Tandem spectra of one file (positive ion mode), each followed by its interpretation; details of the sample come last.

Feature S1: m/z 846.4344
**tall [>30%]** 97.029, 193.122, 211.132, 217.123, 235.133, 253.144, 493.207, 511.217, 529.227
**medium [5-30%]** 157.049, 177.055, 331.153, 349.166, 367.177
Fragments with one fitting formula: 97.029 C5H5O2+. Elutes at 5.0 min.

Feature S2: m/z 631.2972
**tall [>30%]** 85.029 [C4H5O2+], 121.101 [C9H13+], 145.049 [C6H9O4+], 215.107 [C14H15O2+], 253.162, 271.169 [C18H23O2+], 289.180 [C18H25O3+], 307.190 [C18H27O4+]
**medium [5-30%]** 97.029 [C5H5O2+], 127.039, 151.076 [C9H11O2+], 197.096 [C14H13O+], 207.065 [C11H11O4+], 254.147
Tentative composition C30H47O14+. Confidence 0.63. Elutes at 3.9 min.

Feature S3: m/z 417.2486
**tall [>30%]** 71.050 [C4H7O+], 125.096 [C8H13O+], 133.101 [C10H13+], 143.107 [C8H15O2+], 149.133 [C11H17+], 167.143 [C11H19O+], 219.174 [C15H23O+]
**medium [5-30%]** 81.070 [C6H9+], 95.086 [C7H11+], 107.086 [C8H11+], 145.101 [C11H13+], 147.117 [C11H15+], 159.117 [C12H15+], 201.164 [C15H21+]
Likely formula C21H36O8 ([M+H]+, ion C21H37O8+). Confidence 0.80. Elutes at 4.9 min.

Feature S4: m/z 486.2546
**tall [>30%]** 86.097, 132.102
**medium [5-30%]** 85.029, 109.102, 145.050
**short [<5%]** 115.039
Candidate ion formulas, none certain: C20H40NO12+ (score 0.85, explains 88%). If C20H40NO12+: main product ions: 145.050 C6H9O4+, 115.039 C5H7O3+, 109.102 C8H13+, 85.029 C4H5O2+. Elutes at 2.0 min.

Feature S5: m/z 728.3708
**tall [>30%]** 133.101 [C10H13+], 143.107 [C8H15O2+], 167.143 [C11H19O+], 219.174 [C15H23O+]
**medium [5-30%]** 85.029 [C4H5O2+], 97.029 [C5H5O2+], 115.039 [C5H7O3+], 125.096 [C8H13O+], 133.049 [C5H9O4+], 145.050 [C6H9O4+], 147.117 [C11H15+], 201.163 [C15H21+], 237.185 [C15H25O2+], 325.112 [C12H21O10+]
Likely formula C32H54O17 ([M+NH4]+, ion C32H58NO17+). Class: Prenol lipids. Confidence 0.75. Elutes at 4.5 min.
Candidates for C32H54O17 [M+NH4]+, with the chance of each: Atractyloside H, C=C1C(O)C(OC2OC(COC3OCC(O)(CO)C3O)C(O)C(O)C2O)CC2(C)CCC(C(C)(C)OC3OC(CO)C(O)C(O)C3O)CC12 (0.19); C=C1CC(OC2OC(COC3OCC(O)(CO)C3O)C(O)C(O)C2O)CC2(C)CCC(C(C)(C)OC3OC(CO)C(O)C(O)C3O)CC12O (in silico) (0.03); none of these (0.78)

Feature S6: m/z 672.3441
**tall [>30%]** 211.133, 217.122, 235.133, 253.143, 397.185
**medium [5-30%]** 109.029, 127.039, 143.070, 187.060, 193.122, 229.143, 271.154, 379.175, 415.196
Fragments with one fitting formula: 109.029 C6H5O2+. Elutes at 4.6 min.

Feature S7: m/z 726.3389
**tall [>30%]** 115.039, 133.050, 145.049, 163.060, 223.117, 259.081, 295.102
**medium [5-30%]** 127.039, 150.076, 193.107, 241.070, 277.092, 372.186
Fragments with one fitting formula: 115.039 C5H7O3+. Elutes at 2.4 min.

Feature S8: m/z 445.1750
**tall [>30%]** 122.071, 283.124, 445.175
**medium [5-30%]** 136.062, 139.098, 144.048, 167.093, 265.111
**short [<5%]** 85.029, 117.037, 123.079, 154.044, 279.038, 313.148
Neutral losses: C6H10O5 to 283.124, C6H12O6 to 265.111. Fragments with one fitting formula: 139.098 C6H11N4+, 122.071 C6H8N3+, 85.029 C4H5O2+. Candidate ion formulas, none certain: C18H29N4O7S+ (score 0.10, explains 87%). Elutes at 1.9 min.

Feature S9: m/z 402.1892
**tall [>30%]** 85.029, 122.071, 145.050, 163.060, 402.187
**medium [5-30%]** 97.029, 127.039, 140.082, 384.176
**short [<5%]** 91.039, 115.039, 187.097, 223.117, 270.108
Fragments with one fitting formula: 140.082 C6H10N3O+, 122.071 C6H8N3+, 115.039 C5H7O3+, 97.029 C5H5O2+, 91.039 C3H7O3+, 85.029 C4H5O2+. Candidate ion formulas, none certain: C17H28N3O8+ (score 0.11, explains 100%). Elutes at 2.3 min.

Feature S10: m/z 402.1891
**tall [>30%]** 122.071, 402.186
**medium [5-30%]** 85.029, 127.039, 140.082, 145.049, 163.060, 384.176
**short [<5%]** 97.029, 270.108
Fragments with one fitting formula: 140.082 C6H10N3O+, 122.071 C6H8N3+, 97.029 C5H5O2+, 85.029 C4H5O2+. Candidate ion formulas, none certain: C17H28N3O8+ (score 0.11, explains 100%). Elutes at 1.9 min.

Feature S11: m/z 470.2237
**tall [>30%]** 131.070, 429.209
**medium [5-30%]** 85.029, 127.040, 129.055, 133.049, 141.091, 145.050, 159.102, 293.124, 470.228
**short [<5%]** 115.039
Fragments with one fitting formula: 159.102 C8H15O3+, 131.070 C6H11O3+, 129.055 C6H9O3+, 85.029 C4H5O2+. Elutes at 2.0 min.

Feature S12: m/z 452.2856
**tall [>30%]** 141.055 [C7H9O3+], 161.132 [C12H17+], 201.164 [C15H21+], 209.154 [C13H21O2+], 219.174 [C15H23O+], 227.164 [C13H23O3+], 237.185 [C15H25O2+]
**medium [5-30%]** 85.029 [C4H5O2+], 115.039 [C5H7O3+], 133.050 [C5H9O4+], 163.148 [C12H19+], 170.081 [C8H12NO3+], 179.144 [C12H19O+], 191.144 [C13H19O+]
Likely formula C21H38O9 ([M+NH4]+, ion C21H42NO9+). Confidence 0.83. Elutes at 2.0 min.
Candidates for C21H38O9 [M+NH4]+, with the chance of each: CC(C)(O)C1CCC2(C)C(OC3OC(CO)C(O)C(O)C3O)CC(O)C(C)(O)C2C1 (0.15); CC(C)(O)C1CCC2(C)C(O)CCC(C)(O)C2C1OC1OC(CO)C(O)C(O)C1O (0.11); none of these (0.74)

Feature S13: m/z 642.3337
**tall [>30%]** 97.029 [C5H5O2+], 217.122 [C14H17O2+], 235.133 [C14H19O3+], 253.143 [C14H21O4+], 331.154 [C19H23O5+], 367.175, 385.185
**medium [5-30%]** 175.060 [C7H11O5+], 211.133 [C12H19O3+], 251.127 [C14H19O4+], 269.138 [C14H21O5+], 295.132 [C19H19O3+], 313.144 [C19H21O4+], 349.164 [C19H25O6+]
Tentative composition C28H52NO15+. This scan alone may not settle the call. Confidence 0.67. Elutes at 4.8 min.

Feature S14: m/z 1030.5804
**tall [>30%]** 177.164 [C13H21+], 213.185 [C13H25O2+]
**medium [5-30%]** 99.081 [C6H11O+], 115.039 [C5H7O3+], 133.050 [C5H9O4+], 195.174 [C13H23O+], 295.102 [C11H19O9+], 375.238 [C19H35O7+]
[2M+NH4]+ of C24H42O11; a weak lead is CC(O)C=CC1C(C)CC(OC2OC(COC3OCC(O)(CO)C3O)C(O)C(O)C2O)CC1(C)C or something close to it. Another ion of the same compound would help confirm this. Confidence 0.54. Elutes at 4.4 min.

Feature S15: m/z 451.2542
**tall [>30%]** 127.112 [C8H15O+], 149.133 [C11H17+], 167.143 [C11H19O+]
**medium [5-30%]** 71.050 [C4H7O+], 95.086 [C7H11+], 105.055 [C4H9O3+], 109.102 [C8H13+], 113.060 [C6H9O2+], 121.101 [C9H13+], 131.070 [C6H11O3+], 147.117 [C11H15+], 217.159 [C15H21O+], 235.169 [C15H23O2+], 253.180 [C15H25O3+]
Tentative composition C21H39O10+. Confidence 0.78. Elutes at 4.1 min.

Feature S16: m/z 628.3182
**tall [>30%]** 125.096 [C8H13O+], 143.107 [C8H15O2+], 165.127 [C11H17O+], 183.138 [C11H19O2+], 269.175 [C15H25O4+]
**medium [5-30%]** 85.029 [C4H5O2+], 105.055 [C4H9O3+], 113.060 [C6H9O2+], 127.039, 145.050 [C6H9O4+], 221.153 [C14H21O2+], 233.154 [C15H21O2+], 251.164 [C15H23O3+], 287.185 [C15H27O5+]
Likely formula C27H46O15 ([M+NH4]+, ion C27H50NO15+). Confidence 0.76. Elutes at 4.1 min.

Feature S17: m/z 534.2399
**tall [>30%]** 115.039 [C5H7O3+], 133.050 [C5H9O4+]
**medium [5-30%]** 69.034 [C4H5O+], 85.029 [C4H5O2+], 87.045 [C4H7O2+], 97.029 [C5H5O2+], 127.039, 145.049 [C6H9O4+], 163.060 [C6H11O5+], 223.118 [C9H19O6+], 259.082 [C11H15O7+], 295.102 [C11H19O9+]
Likely formula C20H36O15 ([M+NH4]+, ion C20H40NO15+). Class: Organooxygen compounds. Confidence 0.72. Elutes at 2.3 min.
Candidates for C20H36O15 [M+NH4]+, with the chance of each: CC(C)OC1OC(COC2OC(CO)C(O)C(O)C2OC2OC(CO)C(O)C2O)C(O)C(O)C1O (0.16); CC(C)OC1OC(COC2OCC(O)(CO)C2O)C(O)C(O)C1OC1OC(CO)C(O)C(O)C1O (in silico) (0.03); none of these (0.81)

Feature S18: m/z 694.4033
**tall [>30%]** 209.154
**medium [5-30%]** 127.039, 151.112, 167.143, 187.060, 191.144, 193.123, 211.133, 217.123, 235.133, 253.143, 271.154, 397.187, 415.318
Fragments with one fitting formula: 167.143 C11H19O+, 151.112 C10H15O+. Elutes at 5.0 min.

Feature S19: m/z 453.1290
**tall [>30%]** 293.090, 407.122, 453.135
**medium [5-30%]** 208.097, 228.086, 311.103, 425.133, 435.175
Neutral losses: CO to 425.133. Candidate ion formulas, none certain: C23H21N2O8+ (score 0.90, explains 79%). Top candidate: [M+H]+ of C23H20N2O8. If C23H21N2O8+: fragments: 425.133 C22H21N2O7+, 407.122 C22H19N2O6+, 311.103 C17H15N2O4+, 228.086 C10H14NO5+, 208.097 C11H14NO3+. Elutes at 2.1 min.

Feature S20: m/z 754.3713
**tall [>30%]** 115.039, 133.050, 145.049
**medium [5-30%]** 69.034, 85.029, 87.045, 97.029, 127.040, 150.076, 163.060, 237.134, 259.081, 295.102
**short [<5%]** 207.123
Fragments with one fitting formula: 115.039 C5H7O3+, 97.029 C5H5O2+, 87.045 C4H7O2+, 85.029 C4H5O2+. Elutes at 3.2 min.

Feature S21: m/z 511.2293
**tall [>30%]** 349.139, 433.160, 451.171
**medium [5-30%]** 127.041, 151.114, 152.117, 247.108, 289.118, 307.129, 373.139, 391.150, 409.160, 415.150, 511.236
Candidate ion formulas, none certain: C24H35N2O10+ (score 0.50, explains 84%). Top candidate: [M+H]+ of C24H34N2O10. If C24H35N2O10+: assigned ions: 451.171 C21H27N2O9+, 433.160 C21H25N2O8+, 415.150 C21H23N2O7+, 409.160 C19H25N2O8+, 391.150 C19H23N2O7+, 349.139 C17H21N2O6+, 307.129 C15H19N2O5+, 289.118 C15H17N2O4+, 247.108 C13H15N2O3+. Elutes at 4.5 min.

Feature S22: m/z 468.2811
**tall [>30%]** 105.055 [C4H9O3+], 127.112 [C8H15O+], 167.143 [C11H19O+], 253.180 [C15H25O3+]
**medium [5-30%]** 109.101 [C8H13+], 131.071 [C6H11O3+], 139.112 [C9H15O+], 149.132 [C11H17+], 217.122 [C14H17O2+], 217.158 [C15H21O+], 235.133 [C14H19O3+], 235.169 [C15H23O2+], 253.143 [C14H21O4+], 271.190 [C15H27O4+]
Tentative composition C21H42NO10+. Confidence 0.60. Elutes at 4.1 min.
Candidates for C21H38O10 [M+NH4]+, with the chance of each: Atractyloside B, CC(C)(OC1OC(CO)C(O)C(O)C1O)C1CCC(O)(CO)C2CC(O)C(C)(O)C2C1 (0.15); none of these (0.85)

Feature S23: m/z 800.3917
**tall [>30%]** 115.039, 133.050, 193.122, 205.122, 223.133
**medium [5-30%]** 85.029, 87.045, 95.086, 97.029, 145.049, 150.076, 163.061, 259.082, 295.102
Fragments with one fitting formula: 115.039 C5H7O3+, 97.029 C5H5O2+, 95.086 C7H11+, 87.045 C4H7O2+, 85.029 C4H5O2+. Elutes at 3.6 min.

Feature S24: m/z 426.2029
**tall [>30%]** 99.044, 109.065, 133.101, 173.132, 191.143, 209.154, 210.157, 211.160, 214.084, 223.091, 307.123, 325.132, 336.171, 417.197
Fragments with one fitting formula: 173.132 C13H17+, 133.101 C10H13+, 109.065 C7H9O+, 99.044 C5H7O2+. Elutes at 2.9 min.

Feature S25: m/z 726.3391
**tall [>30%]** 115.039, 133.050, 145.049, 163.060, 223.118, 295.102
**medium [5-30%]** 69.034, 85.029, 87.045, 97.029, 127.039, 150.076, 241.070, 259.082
Fragments with one fitting formula: 115.039 C5H7O3+, 97.029 C5H5O2+, 87.045 C4H7O2+, 85.029 C4H5O2+, 69.034 C4H5O+. Elutes at 1.9 min.

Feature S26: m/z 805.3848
**tall [>30%]** 193.122 [C12H17O2+], 223.133 [C13H19O3+], 403.157
**medium [5-30%]** 121.065 [C8H9O+], 153.091 [C9H13O2+], 165.091 [C10H13O2+], 175.112 [C12H15O+], 177.127 [C12H17O+], 179.106 [C11H15O2+], 205.122 [C13H17O2+], 425.179
**short [<5%]** 95.086 [C7H11+]
Tentative composition C38H61O18+. Another ion of the same compound would help confirm this. Confidence 0.65. Elutes at 3.6 min.

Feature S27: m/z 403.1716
**tall [>30%]** 146.060 [C9H8NO+], 326.123 [C15H20NO7+ loss of C2H7NO2]
**medium [5-30%]** 163.086 [C9H11N2O+], 164.071 [C9H10NO2+], 181.097 [C9H13N2O2+], 205.097 [C11H13N2O2+], 223.108 [C11H15N2O3+], 241.118 [C11H17N2O4+], 343.150 [C15H23N2O7+ loss of C2H4O2], 385.160 [C17H25N2O8+ loss of H2O], 403.171 [precursor]
Likely formula C17H26N2O9 ([M+H]+, ion C17H27N2O9+). Confidence 0.88. Elutes at 1.9 min.

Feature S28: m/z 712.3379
**tall [>30%]** 85.029 [C4H5O2+], 123.117 [C9H15+], 145.050 [C6H9O4+], 231.086 [C10H15O6+], 353.196 [C19H29O6+]
**medium [5-30%]** 97.029 [C5H5O2+], 127.039, 163.060 [C6H11O5+], 167.071 [C9H11O3+], 187.060 [C8H11O5+], 213.076 [C10H13O5+], 271.170 [C18H23O2+], 273.133 [C13H21O6+], 371.206 [C19H31O7+]
Likely formula C31H50O17 ([M+NH4]+, ion C31H54NO17+). Confidence 0.85. Elutes at 3.9 min.

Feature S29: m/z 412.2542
**tall [>30%]** 169.122 [C10H17O2+], 187.133 [C10H19O3+], 205.143 [C10H21O4+]
**medium [5-30%]** 81.071 [C6H9+], 83.050 [C5H7O+], 123.117 [C9H15+], 139.112 [C9H15O+], 151.112 [C10H15O+], 157.122 [C9H17O2+], 245.102
**short [<5%]** 71.050 [C4H7O+], 107.086 [C8H11+], 109.102 [C8H13+]
Likely formula C18H34O9 ([M+NH4]+, ion C18H38NO9+). Confidence 0.90. Elutes at 3.4 min.

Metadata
Source: Dischidia major
Acquired on: Orbitrap Fusion
Study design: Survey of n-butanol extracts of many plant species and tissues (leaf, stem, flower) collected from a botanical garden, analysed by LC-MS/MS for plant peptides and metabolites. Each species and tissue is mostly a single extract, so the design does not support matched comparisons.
Material: leaf
Setting: botanical garden, adult live plants
Study: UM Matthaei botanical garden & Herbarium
Tags: Plant peptides
MassIVE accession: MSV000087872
